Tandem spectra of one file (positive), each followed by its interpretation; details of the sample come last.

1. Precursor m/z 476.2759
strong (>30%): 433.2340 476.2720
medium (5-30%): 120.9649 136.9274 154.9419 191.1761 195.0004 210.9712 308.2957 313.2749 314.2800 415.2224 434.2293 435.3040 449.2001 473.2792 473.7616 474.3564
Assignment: Ion formula probably C21H44NNaO7P+. This scan alone may not settle the call. Retention time: 433 s.

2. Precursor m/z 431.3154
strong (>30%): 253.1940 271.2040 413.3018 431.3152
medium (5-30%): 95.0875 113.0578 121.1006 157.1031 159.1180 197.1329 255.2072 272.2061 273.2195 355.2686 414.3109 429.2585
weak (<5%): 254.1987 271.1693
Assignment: Ion formula probably C27H43O4+. This scan alone may not settle the call. Retention time: 445 s.
Fragment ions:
121.1006 C9H13+
197.1329 C15H17+
253.1940 C19H25+ (C8H18O4 lost)
271.1693 C18H23O2+ (C9H20O2 lost)
271.2040 C19H27O+ (C8H16O3 lost)
273.2195 C19H29O+ (C8H14O3 lost)
414.3109 C27H42O3+•

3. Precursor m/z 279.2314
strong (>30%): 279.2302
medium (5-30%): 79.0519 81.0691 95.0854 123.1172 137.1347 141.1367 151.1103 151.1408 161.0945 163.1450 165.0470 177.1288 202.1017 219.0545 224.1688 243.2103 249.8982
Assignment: The ion is C18H31O2+. Retention time: 435 s.

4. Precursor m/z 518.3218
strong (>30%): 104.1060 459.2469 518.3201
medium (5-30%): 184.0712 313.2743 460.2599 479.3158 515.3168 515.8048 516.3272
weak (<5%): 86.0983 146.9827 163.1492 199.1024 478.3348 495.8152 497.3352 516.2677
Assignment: Likely the lipid LPC 16:0 (C24H50NO7P, [M+Na]+). Retention time: 438 s.
Fragment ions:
104.1060 C5H14NO+
459.2469 C21H41NaO7P+ (C3H9N lost)
518.3201 C24H50NNaO7P+ precursor

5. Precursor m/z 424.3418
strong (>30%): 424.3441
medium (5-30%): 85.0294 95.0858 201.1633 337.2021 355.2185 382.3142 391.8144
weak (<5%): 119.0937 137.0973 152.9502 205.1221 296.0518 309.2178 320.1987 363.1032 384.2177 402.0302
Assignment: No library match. Formula: undetermined. By mass alone: 95.0858 C7H11+. Retention time: 444 s.

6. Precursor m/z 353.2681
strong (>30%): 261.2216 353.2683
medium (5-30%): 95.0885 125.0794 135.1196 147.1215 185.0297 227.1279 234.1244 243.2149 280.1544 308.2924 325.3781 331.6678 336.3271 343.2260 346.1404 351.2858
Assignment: Likely formula C21H36O4 ([M+H]+, ion C21H37O4+). Some main peaks are unassigned, so the spectrum may be mixed. Retention time: 438 s.

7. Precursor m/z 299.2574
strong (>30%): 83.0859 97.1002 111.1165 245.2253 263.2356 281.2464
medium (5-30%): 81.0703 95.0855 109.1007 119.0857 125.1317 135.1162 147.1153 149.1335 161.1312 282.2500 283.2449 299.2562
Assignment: The ion is C18H35O3+. Retention time: 444 s.
Fragment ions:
81.0703 C6H9+
83.0859 C6H11+
95.0855 C7H11+
97.1002 C7H13+
109.1007 C8H13+ (C10H22O3 lost)
111.1165 C8H15+ (C10H20O3 lost)
119.0857 C9H11+ (C9H24O3 lost)
125.1317 C9H17+ (C9H18O3 lost)
135.1162 C10H15+ (C8H20O3 lost)
161.1312 C12H17+ (C6H18O3 lost)
245.2253 C18H29+ (3 H2O lost)
263.2356 C18H31O+ (2 H2O lost)
281.2464 C18H33O2+ (H2O lost)
299.2562 C18H35O3+ precursor

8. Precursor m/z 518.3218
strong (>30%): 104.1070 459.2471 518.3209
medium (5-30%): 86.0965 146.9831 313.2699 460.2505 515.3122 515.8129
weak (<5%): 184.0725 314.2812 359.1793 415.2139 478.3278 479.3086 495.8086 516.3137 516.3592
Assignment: Likely the lipid LPC 16:0 (C24H50NO7P, [M+Na]+). Retention time: 437 s.
Fragment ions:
86.0965 C5H12N+
104.1070 C5H14NO+
146.9831 C4H4O4P+
459.2471 C21H41NaO7P+ (C3H9N lost)
478.3278 C24H49NO6P+ (HNaO lost)
479.3086 C22H49NaO7P+ (C2HN lost)
518.3209 C24H50NNaO7P+ precursor

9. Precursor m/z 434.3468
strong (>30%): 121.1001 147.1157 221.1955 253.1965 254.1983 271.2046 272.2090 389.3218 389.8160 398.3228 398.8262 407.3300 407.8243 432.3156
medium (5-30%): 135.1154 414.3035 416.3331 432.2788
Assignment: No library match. Formula: undetermined. Retention time: 441 s.

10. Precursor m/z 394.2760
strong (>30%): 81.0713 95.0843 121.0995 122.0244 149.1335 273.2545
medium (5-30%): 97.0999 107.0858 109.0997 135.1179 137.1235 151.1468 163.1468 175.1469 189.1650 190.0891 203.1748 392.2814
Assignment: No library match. Formula: undetermined. By mass alone: 107.0858 C8H11+. Retention time: 440 s.

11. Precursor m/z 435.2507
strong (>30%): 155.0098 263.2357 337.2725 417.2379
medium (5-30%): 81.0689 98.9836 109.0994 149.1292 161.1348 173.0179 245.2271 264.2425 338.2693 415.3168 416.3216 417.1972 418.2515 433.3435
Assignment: A weak lead: LPA 18:2, C21H39O7P, [M+H]+. This scan alone may not settle the call. Retention time: 453 s.
Fragment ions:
81.0689 C6H9+
98.9836 H4O4P+
155.0098 C3H8O5P+
263.2357 C18H31O+ (C3H9O6P lost)
337.2725 C21H37O3+ (H3PO4 lost)
417.2379 C21H38O6P+ (H2O lost)

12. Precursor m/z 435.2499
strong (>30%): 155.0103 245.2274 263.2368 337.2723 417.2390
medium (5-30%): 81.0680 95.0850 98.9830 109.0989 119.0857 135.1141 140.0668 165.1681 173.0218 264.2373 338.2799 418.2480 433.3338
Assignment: A weak lead: LPA 18:2, C21H39O7P, [M+H]+. Retention time: 452 s.
Fragment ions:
95.0850 C7H11+
98.9830 H4O4P+
119.0857 C9H11+
155.0103 C3H8O5P+
263.2368 C18H31O+ (C3H9O6P lost)
337.2723 C21H37O3+ (H3PO4 lost)
417.2390 C21H38O6P+ (H2O lost)

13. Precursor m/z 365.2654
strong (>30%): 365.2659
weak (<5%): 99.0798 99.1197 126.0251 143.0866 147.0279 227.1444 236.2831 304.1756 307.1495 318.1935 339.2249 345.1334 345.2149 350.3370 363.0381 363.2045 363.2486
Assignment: The ion is C20H38NaO4+. Another ion of the same compound would help confirm this. Retention time: 453 s.

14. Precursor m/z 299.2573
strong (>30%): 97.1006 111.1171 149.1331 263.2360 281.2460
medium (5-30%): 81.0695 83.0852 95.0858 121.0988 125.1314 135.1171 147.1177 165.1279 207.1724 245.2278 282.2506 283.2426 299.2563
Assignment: The ion is C18H35O3+. Retention time: 443 s.
Fragment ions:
81.0695 C6H9+
83.0852 C6H11+
95.0858 C7H11+
97.1006 C7H13+
111.1171 C8H15+ (C10H20O3 lost)
125.1314 C9H17+ (C9H18O3 lost)
135.1171 C10H15+ (C8H20O3 lost)
263.2360 C18H31O+ (2 H2O lost)
281.2460 C18H33O2+ (H2O lost)
299.2563 C18H35O3+ precursor

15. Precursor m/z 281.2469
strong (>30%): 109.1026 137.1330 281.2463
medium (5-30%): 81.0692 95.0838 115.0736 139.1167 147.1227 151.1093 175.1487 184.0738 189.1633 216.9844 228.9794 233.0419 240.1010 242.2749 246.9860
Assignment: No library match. Formula: undetermined. By mass alone: 81.0692 C6H9+. Retention time: 442 s.

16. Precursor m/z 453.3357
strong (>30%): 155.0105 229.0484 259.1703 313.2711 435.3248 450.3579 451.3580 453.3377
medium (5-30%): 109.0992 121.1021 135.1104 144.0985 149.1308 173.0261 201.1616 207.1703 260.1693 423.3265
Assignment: Ion formula probably C30H45O3+. Some main peaks are unassigned, so the spectrum may be mixed. Retention time: 447 s.

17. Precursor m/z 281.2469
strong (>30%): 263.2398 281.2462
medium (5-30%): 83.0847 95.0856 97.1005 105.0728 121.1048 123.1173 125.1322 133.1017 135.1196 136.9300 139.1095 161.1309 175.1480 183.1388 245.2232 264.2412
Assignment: The ion is C18H33O2+. Retention time: 443 s.

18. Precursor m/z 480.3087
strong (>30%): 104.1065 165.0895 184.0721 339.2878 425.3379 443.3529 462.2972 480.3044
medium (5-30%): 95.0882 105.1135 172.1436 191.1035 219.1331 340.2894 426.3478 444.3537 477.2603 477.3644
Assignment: Ion formula probably C23H47NO7P+. Retention time: 449 s.

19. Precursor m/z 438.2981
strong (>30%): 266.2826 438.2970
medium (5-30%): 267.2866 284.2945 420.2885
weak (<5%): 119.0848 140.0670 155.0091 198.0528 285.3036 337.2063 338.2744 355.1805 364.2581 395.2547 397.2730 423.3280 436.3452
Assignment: The ion is C21H45NO6P+. This scan alone may not settle the call. Retention time: 445 s.
Fragment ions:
155.0091 C3H8O5P+
198.0528 C5H13NO5P+
266.2826 C18H36N+ (C3H9O6P lost)
284.2945 C18H38NO+ (C3H7O5P lost)
438.2970 C21H45NO6P+ precursor

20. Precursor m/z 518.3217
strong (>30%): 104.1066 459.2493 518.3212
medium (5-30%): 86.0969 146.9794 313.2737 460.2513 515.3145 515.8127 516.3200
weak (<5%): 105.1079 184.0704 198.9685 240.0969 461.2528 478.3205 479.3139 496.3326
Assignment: The ion is C24H50NNaO7P+. This scan alone may not settle the call. Retention time: 436 s.

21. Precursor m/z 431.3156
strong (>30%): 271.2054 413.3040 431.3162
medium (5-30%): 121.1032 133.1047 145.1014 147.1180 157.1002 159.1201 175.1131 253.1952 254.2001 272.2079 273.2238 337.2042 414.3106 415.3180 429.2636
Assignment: Ion formula probably C27H43O4+. This scan alone may not settle the call. Retention time: 444 s.
Fragment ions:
145.1014 C11H13+
157.1002 C12H13+
253.1952 C19H25+ (C8H18O4 lost)
271.2054 C19H27O+ (C8H16O3 lost)
413.3040 C27H41O3+ (H2O lost)
414.3106 C27H42O3+•
431.3162 C27H43O4+ precursor

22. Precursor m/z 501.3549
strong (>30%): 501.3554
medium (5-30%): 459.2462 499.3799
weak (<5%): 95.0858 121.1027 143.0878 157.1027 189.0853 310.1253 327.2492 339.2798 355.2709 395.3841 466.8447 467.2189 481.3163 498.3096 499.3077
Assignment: Ion formula probably C29H50NaO5+. Another ion of the same compound would help confirm this. Retention time: 447 s.

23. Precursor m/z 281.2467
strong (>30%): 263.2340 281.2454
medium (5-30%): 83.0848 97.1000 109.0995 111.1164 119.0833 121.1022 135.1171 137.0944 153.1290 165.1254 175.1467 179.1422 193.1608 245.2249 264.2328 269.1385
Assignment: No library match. Formula: undetermined. Losses from the precursor: 2 H2O to 245.2249. By mass alone: 135.1171 C10H15+, 111.1164 C8H15+, 83.0848 C6H11+. Retention time: 444 s.

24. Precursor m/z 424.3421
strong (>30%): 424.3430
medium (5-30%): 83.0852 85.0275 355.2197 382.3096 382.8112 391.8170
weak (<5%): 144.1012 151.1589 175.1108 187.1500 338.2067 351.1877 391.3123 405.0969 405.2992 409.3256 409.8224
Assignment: The ion is C25H46NO4+. This scan alone may not settle the call. Retention time: 443 s.

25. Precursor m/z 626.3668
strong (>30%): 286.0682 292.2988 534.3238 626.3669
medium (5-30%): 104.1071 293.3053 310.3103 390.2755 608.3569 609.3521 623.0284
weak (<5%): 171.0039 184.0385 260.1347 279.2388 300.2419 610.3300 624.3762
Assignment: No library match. Formula: undetermined. Losses from the precursor: H2O to 608.3569. By mass alone: 104.1071 C5H14NO+. Retention time: 451 s.

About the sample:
Organism or sample type: Mus musculus
Instrument: Bruker impact HD (Q-TOF)
Preparation in this study: Untargeted LC-MS/MS on a Bruker impact HD Q-TOF of extracts from maternal and fetal tissues, serum, urine, feces and cecal content.
Time: embryonic day 17.5
Material: feces
Title: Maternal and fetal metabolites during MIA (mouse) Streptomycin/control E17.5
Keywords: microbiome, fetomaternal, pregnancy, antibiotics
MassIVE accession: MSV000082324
